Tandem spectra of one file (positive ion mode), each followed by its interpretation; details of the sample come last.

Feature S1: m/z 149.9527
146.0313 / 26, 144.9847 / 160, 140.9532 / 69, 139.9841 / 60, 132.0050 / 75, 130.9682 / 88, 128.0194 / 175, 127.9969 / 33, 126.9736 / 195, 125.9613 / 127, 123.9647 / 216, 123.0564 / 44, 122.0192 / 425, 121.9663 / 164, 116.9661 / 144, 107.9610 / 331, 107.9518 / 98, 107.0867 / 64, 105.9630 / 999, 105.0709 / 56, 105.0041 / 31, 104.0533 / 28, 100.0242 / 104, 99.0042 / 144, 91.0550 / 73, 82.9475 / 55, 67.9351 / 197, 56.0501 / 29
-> Likely inorganic or metal-containing ion. It comes off at 0.2 min.

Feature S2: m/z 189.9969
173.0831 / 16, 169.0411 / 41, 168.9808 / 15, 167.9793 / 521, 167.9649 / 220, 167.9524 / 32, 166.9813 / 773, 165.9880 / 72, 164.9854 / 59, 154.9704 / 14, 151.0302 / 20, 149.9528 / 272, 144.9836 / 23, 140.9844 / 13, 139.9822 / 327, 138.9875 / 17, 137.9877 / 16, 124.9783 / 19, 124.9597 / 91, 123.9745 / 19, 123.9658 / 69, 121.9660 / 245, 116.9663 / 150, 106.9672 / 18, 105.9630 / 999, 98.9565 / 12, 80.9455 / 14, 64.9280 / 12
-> Likely inorganic or metal-containing ion. It comes off at 0.2 min.

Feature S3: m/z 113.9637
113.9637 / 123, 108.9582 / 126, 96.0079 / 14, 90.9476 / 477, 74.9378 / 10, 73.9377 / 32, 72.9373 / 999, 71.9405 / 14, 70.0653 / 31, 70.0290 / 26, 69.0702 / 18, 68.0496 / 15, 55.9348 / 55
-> Likely iron adduct ion: FeC2H4NO+. It comes off at 0.2 min.

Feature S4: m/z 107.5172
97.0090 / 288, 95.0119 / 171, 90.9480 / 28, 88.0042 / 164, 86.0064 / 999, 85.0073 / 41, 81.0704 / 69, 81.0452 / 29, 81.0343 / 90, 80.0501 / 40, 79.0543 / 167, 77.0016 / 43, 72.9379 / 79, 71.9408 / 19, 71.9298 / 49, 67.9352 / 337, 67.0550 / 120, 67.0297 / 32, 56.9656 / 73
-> No confident formula. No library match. It comes off at 0.2 min.

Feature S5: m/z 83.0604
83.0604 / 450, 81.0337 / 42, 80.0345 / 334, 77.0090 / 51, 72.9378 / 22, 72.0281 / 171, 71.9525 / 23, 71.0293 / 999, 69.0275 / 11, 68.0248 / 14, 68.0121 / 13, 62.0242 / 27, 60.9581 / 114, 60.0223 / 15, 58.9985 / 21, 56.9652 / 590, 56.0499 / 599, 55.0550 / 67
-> Ion formula C4H7N2+; adduct and structure open. This scan alone may not settle the call. Some main peaks are unassigned, so the spectrum may be mixed. It comes off at 0.2 min.

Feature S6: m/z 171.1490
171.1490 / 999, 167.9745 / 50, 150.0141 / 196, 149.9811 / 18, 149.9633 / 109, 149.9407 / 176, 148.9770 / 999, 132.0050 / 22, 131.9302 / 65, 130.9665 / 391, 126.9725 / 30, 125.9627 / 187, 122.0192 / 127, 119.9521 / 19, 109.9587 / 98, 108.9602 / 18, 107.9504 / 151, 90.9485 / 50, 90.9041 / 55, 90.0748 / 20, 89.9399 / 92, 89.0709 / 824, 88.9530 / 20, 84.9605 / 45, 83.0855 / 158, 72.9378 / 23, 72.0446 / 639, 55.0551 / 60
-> Best ion formula, uncertain: C9H19N2O+. It comes off at 0.2 min.

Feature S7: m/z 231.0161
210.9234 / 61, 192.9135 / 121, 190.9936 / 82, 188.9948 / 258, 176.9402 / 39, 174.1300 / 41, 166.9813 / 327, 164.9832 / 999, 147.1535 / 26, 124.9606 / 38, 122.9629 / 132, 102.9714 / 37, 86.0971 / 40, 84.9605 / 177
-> Likely inorganic or metal-containing ion. It comes off at 0.2 min.

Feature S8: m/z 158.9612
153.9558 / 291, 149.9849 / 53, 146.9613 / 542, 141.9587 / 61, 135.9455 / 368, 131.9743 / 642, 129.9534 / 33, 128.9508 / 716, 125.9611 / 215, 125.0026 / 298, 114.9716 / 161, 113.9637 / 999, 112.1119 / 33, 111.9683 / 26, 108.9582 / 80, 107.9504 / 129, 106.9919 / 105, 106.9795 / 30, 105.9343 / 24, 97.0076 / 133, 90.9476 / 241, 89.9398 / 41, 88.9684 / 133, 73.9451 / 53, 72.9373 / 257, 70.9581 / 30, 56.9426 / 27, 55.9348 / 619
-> Likely inorganic or metal-containing ion. It comes off at 0.2 min.

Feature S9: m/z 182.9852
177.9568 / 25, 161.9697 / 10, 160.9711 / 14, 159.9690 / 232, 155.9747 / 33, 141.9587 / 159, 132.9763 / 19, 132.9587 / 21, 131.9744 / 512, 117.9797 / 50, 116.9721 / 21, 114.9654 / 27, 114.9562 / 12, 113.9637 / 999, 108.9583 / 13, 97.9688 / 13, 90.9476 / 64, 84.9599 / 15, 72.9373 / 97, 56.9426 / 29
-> Likely inorganic or metal-containing ion. It comes off at 0.2 min.

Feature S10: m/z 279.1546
279.1539 / 25 = precursor, 243.1337 / 14, 225.1230 / 42 = C11H17N2O3+ loss of 3 H2O, 222.0219 / 41, 221.0183 / 999, 176.9923 / 10, 174.9692 / 11, 164.1068 / 17, 147.1128 / 12, 130.0863 / 53 = C6H12NO2+, 128.0706 / 100 = C6H10NO2+, 105.1102 / 28, 104.1069 / 754 = C5H14NO+, 98.0601 / 10, 96.0442 / 11, 86.0964 / 151 = C5H12N+, 84.0808 / 111 = C5H10N+, 81.0336 / 29
-> Ion C11H23N2O6+, likely [M+H]+ of C11H22N2O6; structure open. Likely class: Carboxylic acids and derivatives. This scan alone may not settle the call. It comes off at 0.3 min.
Possible structures for C11H22N2O6 [M+H]+ (probability): NC(CCCCNCC(=O)C(O)C(O)CO)C(=O)O: 36%; NC(CCCCNCC1(O)OCC(O)C1O)C(=O)O: 21%; none of these: 43%

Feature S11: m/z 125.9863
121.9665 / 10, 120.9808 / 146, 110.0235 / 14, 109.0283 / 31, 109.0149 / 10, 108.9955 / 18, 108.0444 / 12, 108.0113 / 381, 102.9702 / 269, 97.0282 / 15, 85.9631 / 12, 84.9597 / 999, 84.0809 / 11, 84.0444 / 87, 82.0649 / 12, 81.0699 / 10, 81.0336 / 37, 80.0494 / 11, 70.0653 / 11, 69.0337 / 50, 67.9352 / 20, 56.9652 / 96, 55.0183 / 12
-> Likely calcium adduct ion: CaC3H4NO2+. It comes off at 0.3 min.

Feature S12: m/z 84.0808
84.0808 / 999 = precursor, 82.0652 / 17, 81.0332 / 13, 72.0281 / 62, 70.0610 / 6, 69.0575 / 114, 68.0578 / 37, 68.0497 / 20 = C4H6N+ loss of CH4, 67.0545 / 465 = C5H7+ loss of NH3, 65.0389 / 41, 57.0703 / 31 = C4H9+ loss of HCN, 57.0532 / 12, 57.0339 / 12, 56.9652 / 41, 56.0499 / 292 = C3H6N+ loss of C2H4, 55.0547 / 11, 55.0182 / 9, 53.0027 / 6
-> Ion C5H10N+, likely [M+H]+ of C5H9N; structure open. It comes off at 0.3 min.

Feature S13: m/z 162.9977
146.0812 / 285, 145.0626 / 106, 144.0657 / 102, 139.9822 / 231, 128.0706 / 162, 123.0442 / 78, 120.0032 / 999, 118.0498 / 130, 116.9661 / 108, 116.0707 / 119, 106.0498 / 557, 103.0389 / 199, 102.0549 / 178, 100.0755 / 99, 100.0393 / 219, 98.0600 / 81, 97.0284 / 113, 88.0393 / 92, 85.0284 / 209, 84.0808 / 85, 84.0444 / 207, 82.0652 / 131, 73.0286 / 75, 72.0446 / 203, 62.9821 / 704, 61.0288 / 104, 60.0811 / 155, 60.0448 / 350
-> Likely inorganic or metal-containing ion. This scan alone may not settle the call. It comes off at 0.3 min.

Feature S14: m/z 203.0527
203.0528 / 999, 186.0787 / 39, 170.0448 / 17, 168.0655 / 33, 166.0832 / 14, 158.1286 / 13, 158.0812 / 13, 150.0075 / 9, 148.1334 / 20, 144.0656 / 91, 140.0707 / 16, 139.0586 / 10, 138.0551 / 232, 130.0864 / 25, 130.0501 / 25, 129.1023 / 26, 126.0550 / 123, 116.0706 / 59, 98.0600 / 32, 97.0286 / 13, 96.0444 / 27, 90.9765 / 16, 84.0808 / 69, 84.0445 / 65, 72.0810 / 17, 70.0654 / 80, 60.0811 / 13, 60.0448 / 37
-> Fragments with one fitting formula: 130.0501 C5H8NO3+, 84.0445 C4H6NO+, 60.0448 C2H6NO+. Often a marker: 84.0445 (glutamate or glutamine fragment); isomers are possible. No confident formula. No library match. It comes off at 0.3 min.

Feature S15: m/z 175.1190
175.1189 / 491 = precursor, 160.0800 / 34, 159.0762 / 999, 158.0923 / 122 = C6H12N3O2+ loss of NH3, 157.1082 / 34, 142.0499 / 15, 141.0658 / 33, 133.0972 / 11, 131.1014 / 12, 130.0975 / 145 = C5H12N3O+ loss of CH3NO, 117.0740 / 28, 116.0706 / 470 = C5H10NO2+ (piece *CCCC(N)C(=O)O), 115.0866 / 223 = C5H11N2O+ loss of CH4N2O, 114.1028 / 11, 114.0743 / 15, 114.0550 / 107 = C5H8NO2+ loss of CH7N3, 113.0709 / 639 = C5H9N2O+ loss of CH6N2O, 112.0869 / 46 = C5H10N3+ loss of CH5NO2, 97.0759 / 20, 72.0809 / 33, 71.0686 / 35, 70.0653 / 968 = C4H8N+, 60.0560 / 369
-> [M+H]+ of C6H14N4O2, probably Arginine, NC(N)=NCCCC(N)C(=O)O. Likely class: Carboxylic acids and derivatives. It comes off at 0.3 min.
Possible structures for C6H14N4O2 [M+H]+ (probability): Arginine, NC(N)=NCCCC(N)C(=O)O: 88%; none of these: 12%

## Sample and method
Species: Mus musculus
MS platform: Q-Exactive
Study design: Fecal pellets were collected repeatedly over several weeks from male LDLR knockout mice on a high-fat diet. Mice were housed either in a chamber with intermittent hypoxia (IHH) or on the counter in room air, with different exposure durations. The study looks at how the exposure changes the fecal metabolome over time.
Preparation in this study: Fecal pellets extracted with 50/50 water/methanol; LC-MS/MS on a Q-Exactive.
Extract: 50/50 water/methanol
Latitude and longitude as deposited: 32.84 N, 117.26 W
Treatment: intermittent hypoxia (IHH)
Cage: 10
Genotype: LDLR knockout
Medium: high-fat diet
Setting: In chamber
Dose: 4 weeks
Time: collection 8
Material: feces
Data set: Mouse Fecal Metabolites
Accession: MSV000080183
